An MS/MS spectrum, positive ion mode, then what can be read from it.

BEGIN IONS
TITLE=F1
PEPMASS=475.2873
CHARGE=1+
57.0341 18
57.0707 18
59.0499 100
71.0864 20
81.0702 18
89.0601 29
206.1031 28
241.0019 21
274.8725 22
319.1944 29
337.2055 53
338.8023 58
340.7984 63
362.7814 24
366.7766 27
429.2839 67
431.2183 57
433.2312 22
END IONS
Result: Losses from the precursor: CH2O2 to 429.2839. Fragments with one fitting formula: 89.0601 C4H9O2+, 81.0702 C6H9+, 59.0499 C3H7O+, 57.0341 C3H5O+. No confident formula. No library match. RT 30.7 min.

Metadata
Source: Bathymodiolus brooksi
Instrument: Q Exactive
Preparation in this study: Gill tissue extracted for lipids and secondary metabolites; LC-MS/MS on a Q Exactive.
This injection: material: gill tissue
Project: Bathymodiolus comp
Repository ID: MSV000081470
